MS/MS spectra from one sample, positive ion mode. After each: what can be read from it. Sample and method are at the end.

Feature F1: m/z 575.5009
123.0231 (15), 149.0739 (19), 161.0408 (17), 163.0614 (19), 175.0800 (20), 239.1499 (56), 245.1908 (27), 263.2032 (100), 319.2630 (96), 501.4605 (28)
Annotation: Best ion formula, uncertain: C37H67O4+. A better scan would help confirm this. Retention time: 894 s.

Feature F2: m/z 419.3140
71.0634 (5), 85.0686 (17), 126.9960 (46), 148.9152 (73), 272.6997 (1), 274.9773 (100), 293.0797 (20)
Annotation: Best ion formula, uncertain: C26H43O4+. A better scan would help confirm this. Some main peaks are unassigned, so the spectrum may be mixed. Retention time: 858 s.

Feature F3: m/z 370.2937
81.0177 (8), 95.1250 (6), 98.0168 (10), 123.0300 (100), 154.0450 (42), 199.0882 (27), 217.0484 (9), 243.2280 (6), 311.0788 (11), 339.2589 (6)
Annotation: Best ion formula, uncertain: C21H40NO4+. A better scan would help confirm this. Retention time: 733 s.

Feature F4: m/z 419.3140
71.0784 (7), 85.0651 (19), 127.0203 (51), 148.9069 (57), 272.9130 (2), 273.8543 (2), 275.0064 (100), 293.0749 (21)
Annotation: Ion formula C26H43O4+; adduct and structure open. A better scan would help confirm this. Some main peaks are unassigned, so the spectrum may be mixed. Retention time: 837 s.

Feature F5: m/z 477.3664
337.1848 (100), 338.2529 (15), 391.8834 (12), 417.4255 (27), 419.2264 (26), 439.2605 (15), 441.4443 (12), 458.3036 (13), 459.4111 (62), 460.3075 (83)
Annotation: Best ion formula, uncertain: C28H49N2O4+. A better scan would help confirm this. Some main peaks are unassigned, so the spectrum may be mixed. Retention time: 822 s.

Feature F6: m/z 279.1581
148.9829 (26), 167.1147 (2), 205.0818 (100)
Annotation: Best ion formula, uncertain: C16H23O4+. Some main peaks are unassigned, so the spectrum may be mixed. Retention time: 855 s.

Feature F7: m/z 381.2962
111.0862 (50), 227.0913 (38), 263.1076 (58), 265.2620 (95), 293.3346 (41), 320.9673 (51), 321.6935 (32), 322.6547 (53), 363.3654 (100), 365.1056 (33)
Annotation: Best ion formula, uncertain: C21H42NaO4+. This ion alone may not settle the call. Retention time: 700 s.

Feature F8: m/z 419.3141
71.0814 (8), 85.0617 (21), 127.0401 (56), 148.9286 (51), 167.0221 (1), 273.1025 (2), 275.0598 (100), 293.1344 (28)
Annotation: Best ion formula, uncertain: C26H43O4+. A better scan would help confirm this. Some main peaks are unassigned, so the spectrum may be mixed. Retention time: 888 s.

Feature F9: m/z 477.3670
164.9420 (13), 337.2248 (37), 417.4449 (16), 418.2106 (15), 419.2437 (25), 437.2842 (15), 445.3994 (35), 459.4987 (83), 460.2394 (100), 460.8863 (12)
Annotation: Best ion formula, uncertain: C28H49N2O4+. A better scan would help confirm this. Some main peaks are unassigned, so the spectrum may be mixed. Retention time: 854 s.

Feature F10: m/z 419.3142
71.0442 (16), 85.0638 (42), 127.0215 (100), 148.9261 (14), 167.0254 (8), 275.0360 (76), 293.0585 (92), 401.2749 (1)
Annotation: Best ion formula, uncertain: C26H43O4+. A better scan would help confirm this. Some main peaks are unassigned, so the spectrum may be mixed. Retention time: 761 s.

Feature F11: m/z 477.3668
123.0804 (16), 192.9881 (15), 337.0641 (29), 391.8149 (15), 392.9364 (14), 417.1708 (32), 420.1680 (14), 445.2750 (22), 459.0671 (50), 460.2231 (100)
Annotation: Best ion formula, uncertain: C28H49N2O4+. A better scan would help confirm this. Some main peaks are unassigned, so the spectrum may be mixed. Retention time: 875 s.

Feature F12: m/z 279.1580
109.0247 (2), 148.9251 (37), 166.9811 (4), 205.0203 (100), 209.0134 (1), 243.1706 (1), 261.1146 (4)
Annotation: Ion formula C16H23O4+; adduct and structure open. A better scan would help confirm this. Some main peaks are unassigned, so the spectrum may be mixed. Retention time: 734 s.

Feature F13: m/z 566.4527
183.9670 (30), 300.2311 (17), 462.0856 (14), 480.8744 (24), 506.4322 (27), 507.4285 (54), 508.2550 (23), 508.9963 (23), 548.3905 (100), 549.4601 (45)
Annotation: Ion formula C30H65NO6P+; adduct and structure open. A better scan would help confirm this. Some main peaks are unassigned, so the spectrum may be mixed. Retention time: 866 s.

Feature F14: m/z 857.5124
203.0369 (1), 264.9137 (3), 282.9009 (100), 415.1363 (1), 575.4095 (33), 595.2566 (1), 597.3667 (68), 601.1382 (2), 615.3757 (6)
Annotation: Ion formula C43H79NaO13P+; adduct and structure open. A better scan would help confirm this. Retention time: 897 s.

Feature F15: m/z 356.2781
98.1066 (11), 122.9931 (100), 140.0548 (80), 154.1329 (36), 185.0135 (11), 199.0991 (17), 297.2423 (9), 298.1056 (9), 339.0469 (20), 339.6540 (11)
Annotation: Best ion formula, uncertain: C20H38NO4+. A better scan would help confirm this. Some main peaks are unassigned, so the spectrum may be mixed. Retention time: 736 s.

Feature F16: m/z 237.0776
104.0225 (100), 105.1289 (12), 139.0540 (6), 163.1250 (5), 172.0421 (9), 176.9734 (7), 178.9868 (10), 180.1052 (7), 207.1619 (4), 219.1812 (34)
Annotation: Best ion formula, uncertain: C12H14ClN2O+. A better scan would help confirm this. Some main peaks are unassigned, so the spectrum may be mixed. Retention time: 849 s.

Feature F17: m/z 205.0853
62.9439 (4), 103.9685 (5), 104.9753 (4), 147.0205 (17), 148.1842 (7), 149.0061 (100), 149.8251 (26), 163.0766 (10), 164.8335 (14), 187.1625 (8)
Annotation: Best ion formula, uncertain: C12H13O3+. A better scan would help confirm this. Some main peaks are unassigned, so the spectrum may be mixed. Retention time: 731 s.

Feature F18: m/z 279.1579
95.0849 (2), 137.1309 (1), 138.9666 (2), 142.9990 (2), 149.0230 (100, C8H5O3+), 150.0662 (2), 165.8526 (2), 172.8252 (2), 217.7563 (2), 220.9698 (4)
Annotation: C16H23O4+; most likely C16H22O4 as [M+H]+. No structure assigned. Class: Benzene and substituted derivatives. Retention time: 789 s.
Ranked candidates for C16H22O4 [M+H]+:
- Dibutyl phthalate, CCCCOC(=O)c1ccccc1C(=O)OCCCC, p=30%
- Diisobutyl phthalate, CC(C)COC(=O)c1ccccc1C(=O)OCC(C)C, p=11%
- MEHP, CCCCC(CC)COC(=O)c1ccccc1C(=O)O, p=8%
- Octyl hydrogen phthalate, CCCCCCCCOC(=O)c1ccccc1C(=O)O, p=5%
- something else, p=46%

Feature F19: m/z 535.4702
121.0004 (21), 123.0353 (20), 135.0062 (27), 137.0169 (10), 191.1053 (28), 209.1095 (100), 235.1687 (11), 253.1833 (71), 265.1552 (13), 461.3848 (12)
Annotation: Ion formula C34H63O4+; adduct and structure open. A better scan would help confirm this. Some main peaks are unassigned, so the spectrum may be mixed. Retention time: 811 s.

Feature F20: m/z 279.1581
95.0847 (3), 103.8706 (2), 117.1151 (2), 142.8300 (1), 149.0231 (100, C8H5O3+), 220.9703 (6), 258.0742 (2), 268.9744 (2), 275.9969 (2)
Annotation: C16H23O4+; most likely C16H22O4 as [M+H]+. No structure assigned. Class: Benzene and substituted derivatives. Retention time: 767 s.
Ranked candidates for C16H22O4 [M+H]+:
- Dibutyl phthalate, CCCCOC(=O)c1ccccc1C(=O)OCCCC, p=30%
- Diisobutyl phthalate, CC(C)COC(=O)c1ccccc1C(=O)OCC(C)C, p=11%
- MEHP, CCCCC(CC)COC(=O)c1ccccc1C(=O)O, p=8%
- Octyl hydrogen phthalate, CCCCCCCCOC(=O)c1ccccc1C(=O)O, p=5%
- something else, p=46%

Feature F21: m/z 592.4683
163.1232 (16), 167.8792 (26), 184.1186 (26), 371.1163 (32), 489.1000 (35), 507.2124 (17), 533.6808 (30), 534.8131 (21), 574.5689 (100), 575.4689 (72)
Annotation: Ion formula C32H67NO6P+; adduct and structure open. A better scan would help confirm this. Retention time: 865 s.

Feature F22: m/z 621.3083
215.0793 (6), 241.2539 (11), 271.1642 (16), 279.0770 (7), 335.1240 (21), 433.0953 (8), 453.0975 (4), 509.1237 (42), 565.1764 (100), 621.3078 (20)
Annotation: Ion formula C33H51O7P2+; adduct and structure open. A better scan would help confirm this. Some main peaks are unassigned, so the spectrum may be mixed. Retention time: 720 s.

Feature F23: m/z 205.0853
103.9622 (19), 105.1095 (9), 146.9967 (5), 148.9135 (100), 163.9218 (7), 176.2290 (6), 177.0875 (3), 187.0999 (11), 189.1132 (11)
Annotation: Ion formula C12H13O3+; adduct and structure open. A better scan would help confirm this. Some main peaks are unassigned, so the spectrum may be mixed. Retention time: 832 s.

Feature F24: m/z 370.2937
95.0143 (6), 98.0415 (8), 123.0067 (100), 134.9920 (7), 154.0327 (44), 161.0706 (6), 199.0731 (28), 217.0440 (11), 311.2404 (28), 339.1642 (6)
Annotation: Best ion formula, uncertain: C21H40NO4+. A better scan would help confirm this. Retention time: 704 s.

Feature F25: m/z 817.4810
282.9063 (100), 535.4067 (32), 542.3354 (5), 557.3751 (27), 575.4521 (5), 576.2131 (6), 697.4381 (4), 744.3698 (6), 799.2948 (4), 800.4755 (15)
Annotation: Ion formula C40H75NaO13P+; adduct and structure open. A better scan would help confirm this. Some main peaks are unassigned, so the spectrum may be mixed. Retention time: 817 s.

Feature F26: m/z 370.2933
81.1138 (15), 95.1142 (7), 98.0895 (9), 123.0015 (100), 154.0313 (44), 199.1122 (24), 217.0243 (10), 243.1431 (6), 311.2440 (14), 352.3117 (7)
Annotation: Best ion formula, uncertain: C21H40NO4+. Some main peaks are unassigned, so the spectrum may be mixed. Retention time: 823 s.

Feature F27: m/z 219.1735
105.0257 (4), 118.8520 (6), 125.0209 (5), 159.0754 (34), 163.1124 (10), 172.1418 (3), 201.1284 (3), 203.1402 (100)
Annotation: Best ion formula, uncertain: C15H23O+. A better scan would help confirm this. Some main peaks are unassigned, so the spectrum may be mixed. Retention time: 845 s.

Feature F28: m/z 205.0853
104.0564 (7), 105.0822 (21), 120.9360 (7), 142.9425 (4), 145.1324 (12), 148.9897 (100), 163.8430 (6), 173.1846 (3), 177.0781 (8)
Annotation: Best ion formula, uncertain: C12H13O3+. A better scan would help confirm this. Some main peaks are unassigned, so the spectrum may be mixed. Retention time: 701 s.

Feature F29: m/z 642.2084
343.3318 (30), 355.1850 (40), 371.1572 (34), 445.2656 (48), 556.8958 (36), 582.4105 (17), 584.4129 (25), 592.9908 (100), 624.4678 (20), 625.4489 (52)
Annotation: Reads as siloxane background ion. A better scan would help confirm this. Retention time: 786 s.

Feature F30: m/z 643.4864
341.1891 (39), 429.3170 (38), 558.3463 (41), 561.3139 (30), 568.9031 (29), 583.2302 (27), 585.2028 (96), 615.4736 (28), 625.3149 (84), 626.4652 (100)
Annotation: Best ion formula, uncertain: C35H67N2O8+. This ion alone may not settle the call. Retention time: 695 s.

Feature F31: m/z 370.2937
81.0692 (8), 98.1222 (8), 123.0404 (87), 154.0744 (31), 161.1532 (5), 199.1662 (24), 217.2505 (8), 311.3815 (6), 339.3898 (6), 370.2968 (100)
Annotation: By mass alone: 161.1532 C9H21O2+, 81.0692 C6H9+. No formula scored well. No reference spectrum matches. Retention time: 788 s.

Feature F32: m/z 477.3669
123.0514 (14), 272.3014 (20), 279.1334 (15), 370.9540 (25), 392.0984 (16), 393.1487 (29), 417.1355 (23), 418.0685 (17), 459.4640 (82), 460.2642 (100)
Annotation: Best ion formula, uncertain: C28H49N2O4+. A better scan would help confirm this. Some main peaks are unassigned, so the spectrum may be mixed. Retention time: 784 s.

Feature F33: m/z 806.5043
152.0066 (7, C3H3N3NaO3+), 219.1741 (6, C15H23O+), 241.1560 (5, C15H22NaO+), 370.1734 (27), 371.1764 (1), 588.3405 (18), 589.3427 (1), 806.5063 (100, precursor)
Annotation: [M+Na]+ of C48H69N3O6; a weak lead is CC(C)Cc1cc(Cn2c(=O)n(Cc3cc(CC(C)C)c(O)c(C(C)(C)C)c3)c(=O)n(Cc3cc(CC(C)C)c(O)c(C(C)(C)C)c3)c2=O)cc(C(C)(C)C)c1O or something close to it. Class: Benzene and substituted derivatives. Retention time: 843 s.
Ranked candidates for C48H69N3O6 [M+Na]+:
- Irganox 3114, CC(C)(C)c1cc(Cn2c(=O)n(Cc3cc(C(C)(C)C)c(O)c(C(C)(C)C)c3)c(=O)n(Cc3cc(C(C)(C)C)c(O)c(C(C)(C)C)c3)c2=O)cc(C(C)(C)C)c1O, p=30%
- CC(C)Cc1cc(Cn2c(=O)n(Cc3cc(CC(C)C)c(O)c(C(C)(C)C)c3)c(=O)n(Cc3cc(CC(C)C)c(O)c(C(C)(C)C)c3)c2=O)cc(C(C)(C)C)c1O, p=3%
- something else, p=67%

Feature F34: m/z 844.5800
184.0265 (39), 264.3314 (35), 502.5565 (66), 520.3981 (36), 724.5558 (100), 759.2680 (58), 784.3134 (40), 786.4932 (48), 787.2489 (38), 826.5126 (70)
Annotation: Best ion formula, uncertain: C49H83NO8P+. Retention time: 856 s.

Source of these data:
Mass spectrometer: LTQ Velos ETD
Study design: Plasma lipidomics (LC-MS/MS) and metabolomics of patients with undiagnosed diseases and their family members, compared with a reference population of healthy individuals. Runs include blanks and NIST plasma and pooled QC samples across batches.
Run type: pooled QC
Method: LC-MS/MS lipidomics, positive mode
Project: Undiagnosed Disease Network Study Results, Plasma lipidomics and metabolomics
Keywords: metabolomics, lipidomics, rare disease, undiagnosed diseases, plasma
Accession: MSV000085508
